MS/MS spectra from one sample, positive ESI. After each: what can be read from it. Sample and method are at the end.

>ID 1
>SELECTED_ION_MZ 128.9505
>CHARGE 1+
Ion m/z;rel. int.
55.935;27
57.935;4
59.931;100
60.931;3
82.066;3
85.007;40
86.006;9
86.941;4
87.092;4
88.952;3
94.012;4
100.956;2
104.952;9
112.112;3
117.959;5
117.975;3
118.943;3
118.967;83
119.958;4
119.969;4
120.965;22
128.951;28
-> Reads as inorganic or metal-containing ion. Confidence 0.80. Eluted at 8.1 min.

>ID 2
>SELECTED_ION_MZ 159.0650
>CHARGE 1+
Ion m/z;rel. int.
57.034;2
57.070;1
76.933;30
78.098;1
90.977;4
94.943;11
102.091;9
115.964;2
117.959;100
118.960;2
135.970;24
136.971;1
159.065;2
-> Reads as inorganic or metal-containing ion. Confidence 0.80. Eluted at 8.1 min.

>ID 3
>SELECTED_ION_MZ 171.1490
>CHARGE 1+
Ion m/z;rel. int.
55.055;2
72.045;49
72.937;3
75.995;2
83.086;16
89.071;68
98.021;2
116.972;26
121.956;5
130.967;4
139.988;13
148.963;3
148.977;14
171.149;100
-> Tentatively 3-Cyclohexyl-1,1-dimethylurea, CN(C)C(=O)NC1CCCCC1 (C9H18N2O, [M+H]+). Confidence 0.58. Eluted at 8.1 min.
Possible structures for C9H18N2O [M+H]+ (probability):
  3-Cyclohexyl-1,1-dimethylurea, CN(C)C(=O)NC1CCCCC1, p=58%
  not listed, p=42%
Assigned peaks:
  72.045: C3H6NO+
  83.086: C6H11+
  89.071: C3H9N2O+
  171.149: precursor

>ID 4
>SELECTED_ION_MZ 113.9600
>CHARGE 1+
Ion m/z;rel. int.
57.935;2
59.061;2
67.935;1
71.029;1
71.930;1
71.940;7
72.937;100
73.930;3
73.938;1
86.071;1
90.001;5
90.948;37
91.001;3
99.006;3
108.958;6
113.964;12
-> Reads as inorganic or metal-containing ion. Confidence 0.80. Eluted at 8.1 min.

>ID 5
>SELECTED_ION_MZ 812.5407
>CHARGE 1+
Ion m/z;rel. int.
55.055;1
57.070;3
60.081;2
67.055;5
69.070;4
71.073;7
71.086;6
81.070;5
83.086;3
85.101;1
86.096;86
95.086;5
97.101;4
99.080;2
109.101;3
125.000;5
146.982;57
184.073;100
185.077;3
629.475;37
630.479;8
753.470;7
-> Best ion formula, uncertain: C42H80NNaO10P+. Confidence 0.57. Eluted at 8.2 min.
Assigned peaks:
  67.055: C5H7+
  71.086: C5H11+
  81.070: C6H9+
  86.096: C5H12N+
  95.086: C7H11+
  146.982: C2H5NaO4P+
  753.470: C39H71NaO10P+

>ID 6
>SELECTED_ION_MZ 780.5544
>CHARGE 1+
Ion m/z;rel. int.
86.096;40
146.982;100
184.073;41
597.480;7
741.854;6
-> C42H80NNaO8P+; most likely C42H80NO8P as [M+Na]+. No structure assigned. Likely class: Glycerophospholipids. Confidence 0.74. Eluted at 8.2 min.
Assigned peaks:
  86.096: C5H12N+
  146.982: C2H5NaO4P+

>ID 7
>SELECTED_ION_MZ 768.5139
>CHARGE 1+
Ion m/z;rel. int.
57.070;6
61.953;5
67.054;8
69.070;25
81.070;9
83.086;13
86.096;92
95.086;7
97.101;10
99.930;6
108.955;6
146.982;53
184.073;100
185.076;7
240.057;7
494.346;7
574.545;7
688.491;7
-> Best ion formula, uncertain: C40H76NNaO9P+. Confidence 0.56. Eluted at 8.3 min.
Assigned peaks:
  57.070: C4H9+
  67.054: C5H7+
  69.070: C5H9+
  81.070: C6H9+
  83.086: C6H11+
  86.096: C5H12N+
  95.086: C7H11+
  97.101: C7H13+
  146.982: C2H5NaO4P+

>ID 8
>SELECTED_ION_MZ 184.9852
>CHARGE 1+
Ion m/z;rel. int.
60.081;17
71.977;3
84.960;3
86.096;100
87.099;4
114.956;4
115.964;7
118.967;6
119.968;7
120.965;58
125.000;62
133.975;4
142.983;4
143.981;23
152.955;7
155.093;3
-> Reads as inorganic or metal-containing ion. Confidence 0.80. Eluted at 8.3 min.

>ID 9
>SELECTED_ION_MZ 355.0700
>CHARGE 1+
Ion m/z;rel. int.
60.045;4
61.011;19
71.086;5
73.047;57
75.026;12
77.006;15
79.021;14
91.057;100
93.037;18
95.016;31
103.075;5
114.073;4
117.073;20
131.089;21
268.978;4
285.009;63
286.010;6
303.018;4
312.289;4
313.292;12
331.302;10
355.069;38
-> Fragments with one fitting formula: 103.075 C5H11O2+, 71.086 C5H11+. Eluted at 8.3 min.

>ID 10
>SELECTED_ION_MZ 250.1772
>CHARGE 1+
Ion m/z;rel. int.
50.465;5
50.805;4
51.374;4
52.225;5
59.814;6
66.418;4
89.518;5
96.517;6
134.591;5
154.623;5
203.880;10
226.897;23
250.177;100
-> Composition C13H25NNaO2+; not identified further. This ion alone may not settle the call. Eluted at 8.3 min.

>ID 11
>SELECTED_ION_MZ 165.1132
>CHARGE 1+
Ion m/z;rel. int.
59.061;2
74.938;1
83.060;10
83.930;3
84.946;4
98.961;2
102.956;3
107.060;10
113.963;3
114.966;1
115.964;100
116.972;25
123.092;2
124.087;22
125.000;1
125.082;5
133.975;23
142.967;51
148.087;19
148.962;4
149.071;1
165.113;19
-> Composition C8H13N4+; not identified further. A better scan would help confirm this. Much of the strong signal is not assigned to this ion. Eluted at 8.3 min.

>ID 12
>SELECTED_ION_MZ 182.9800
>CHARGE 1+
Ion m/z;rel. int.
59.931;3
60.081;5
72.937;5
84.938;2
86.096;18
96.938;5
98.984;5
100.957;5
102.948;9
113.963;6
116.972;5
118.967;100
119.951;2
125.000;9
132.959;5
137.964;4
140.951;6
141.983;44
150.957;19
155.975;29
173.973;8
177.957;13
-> Reads as inorganic or metal-containing ion. Confidence 0.80. Eluted at 8.4 min.

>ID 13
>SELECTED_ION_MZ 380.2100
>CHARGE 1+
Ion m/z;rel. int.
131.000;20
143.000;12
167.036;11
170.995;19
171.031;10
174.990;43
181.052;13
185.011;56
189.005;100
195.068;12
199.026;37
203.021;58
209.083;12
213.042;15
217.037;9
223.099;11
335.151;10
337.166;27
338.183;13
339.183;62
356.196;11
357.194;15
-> Reads as metal adduct ion. Confidence 0.87. Eluted at 8.4 min.

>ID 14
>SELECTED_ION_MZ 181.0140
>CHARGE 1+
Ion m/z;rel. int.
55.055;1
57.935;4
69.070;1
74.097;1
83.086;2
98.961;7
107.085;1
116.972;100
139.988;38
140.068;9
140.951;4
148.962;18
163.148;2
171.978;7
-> Reads as inorganic or metal-containing ion. Confidence 0.80. Eluted at 8.4 min.

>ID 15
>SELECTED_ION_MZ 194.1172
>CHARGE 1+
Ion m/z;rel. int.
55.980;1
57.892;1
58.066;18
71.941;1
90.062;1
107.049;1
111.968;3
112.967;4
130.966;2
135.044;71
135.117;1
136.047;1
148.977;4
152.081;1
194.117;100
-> Tentatively (4-carboxyphenyl)methyl-trimethylazanium, C[N+](C)(C)Cc1ccc(C(=O)O)cc1 (C11H16NO2, [M]+). Confidence 0.57. Eluted at 8.4 min.
Possible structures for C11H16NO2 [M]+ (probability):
  (4-carboxyphenyl)methyl-trimethylazanium, C[N+](C)(C)Cc1ccc(C(=O)O)cc1, p=57%
  (3-carboxyphenyl)methyl-trimethylazanium, C[N+](C)(C)Cc1cccc(C(=O)O)c1, p=6%
  not listed, p=37%
Assigned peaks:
  58.066: C3H8N+
  135.044: C8H7O2+
  194.117: precursor

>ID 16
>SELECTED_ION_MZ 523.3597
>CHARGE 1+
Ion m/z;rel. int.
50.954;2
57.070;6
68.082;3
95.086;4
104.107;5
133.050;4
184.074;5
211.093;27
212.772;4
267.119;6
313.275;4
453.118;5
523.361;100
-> Best ion formula, uncertain: C28H52NaO7+. Eluted at 8.4 min.
Assigned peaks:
  57.070: C4H9+
  95.086: C7H11+
  133.050: C5H9O4+
  184.074: C9H12O4+•
  211.093: C9H16NaO4+
  523.361: precursor

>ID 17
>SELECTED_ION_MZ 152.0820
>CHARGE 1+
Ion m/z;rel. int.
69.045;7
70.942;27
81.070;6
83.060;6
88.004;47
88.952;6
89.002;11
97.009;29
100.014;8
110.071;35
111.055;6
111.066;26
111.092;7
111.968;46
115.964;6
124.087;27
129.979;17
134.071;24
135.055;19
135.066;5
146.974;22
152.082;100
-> Best ion formula, uncertain: C7H10N3O+. Eluted at 8.4 min.

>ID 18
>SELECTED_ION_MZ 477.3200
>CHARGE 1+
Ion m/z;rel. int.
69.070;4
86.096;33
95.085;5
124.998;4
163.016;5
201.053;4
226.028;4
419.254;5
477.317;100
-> Fragments with one fitting formula: 95.085 C7H11+, 86.096 C5H12N+, 69.070 C5H9+. Possible markers: 86.096 (leucine or isoleucine immonium). Eluted at 8.4 min.

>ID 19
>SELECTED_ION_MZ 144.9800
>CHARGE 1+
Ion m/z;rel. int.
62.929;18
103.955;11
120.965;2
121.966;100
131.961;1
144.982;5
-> Reads as inorganic or metal-containing ion. A better scan would help confirm this. Confidence 0.78. Eluted at 8.5 min.

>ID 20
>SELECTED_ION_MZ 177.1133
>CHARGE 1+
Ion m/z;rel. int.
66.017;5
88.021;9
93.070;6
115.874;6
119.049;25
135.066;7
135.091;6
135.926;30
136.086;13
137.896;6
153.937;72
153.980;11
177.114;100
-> Best ion formula, uncertain: C9H13N4+. A better scan would help confirm this. Eluted at 8.5 min.

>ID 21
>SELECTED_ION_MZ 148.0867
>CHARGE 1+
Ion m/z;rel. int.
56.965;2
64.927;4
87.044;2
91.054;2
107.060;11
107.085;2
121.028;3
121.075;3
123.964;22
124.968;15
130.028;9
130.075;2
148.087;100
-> Best ion formula, uncertain: C8H10N3+. Eluted at 8.5 min.

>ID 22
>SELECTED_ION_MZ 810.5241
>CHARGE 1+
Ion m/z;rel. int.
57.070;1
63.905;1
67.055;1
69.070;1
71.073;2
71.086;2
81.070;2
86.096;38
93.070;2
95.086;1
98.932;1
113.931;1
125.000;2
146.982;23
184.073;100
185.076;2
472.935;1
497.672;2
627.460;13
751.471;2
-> C44H77NO10P+; most likely C44H76NO10P as [M+H]+. No structure assigned. Likely class: Glycerophospholipids. Confidence 0.89. Eluted at 8.5 min.
Possible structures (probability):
  CCCCCCCCCCCCCCCC(=O)OCC(COP(=O)([O-])OCC[N+](C)(C)C)OC(=O)CCCC=CCC1C=CC(=O)C1=CC1OC1CCCCC as [M+H]+, p=4%
  CCCCCC=CC=CC(=O)CCCCCCCC(=O)OC(COC(=O)CCCCCCCCc1oc(CCC)c(C)c1C)COP(=O)(O)OCC[N+](C)(C)C as [M+H]+, p=3%
  CCC=CCC(O)C=CC=CCCCCCCCC(=O)OC(COC(=O)CCCCCCCCc1oc(CCC)c(C)c1C)COP(=O)(O)OCC[N+](C)(C)C as [M+H]+, p=3%
  CCC=CCC(O)C=CC=CCCCCCCCC(=O)OCC(COP(=O)(O)OCC[N+](C)(C)C)OC(=O)CCCCCCCCc1oc(CCC)c(C)c1C as [M+H]+, p=3%
  not listed, p=87%
Assigned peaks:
  86.096: C5H12N+
  184.073: C5H15NO4P+

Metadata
Sample origin: Mus musculus
MS platform: Q Exactive
Preparation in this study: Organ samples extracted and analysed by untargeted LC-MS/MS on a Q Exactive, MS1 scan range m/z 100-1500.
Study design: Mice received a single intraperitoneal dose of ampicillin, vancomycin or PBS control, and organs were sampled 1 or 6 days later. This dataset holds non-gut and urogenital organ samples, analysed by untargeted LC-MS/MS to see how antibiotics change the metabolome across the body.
Material: thymus
Sex: female
Data set: ABX 3D Mouse Plates 22-28
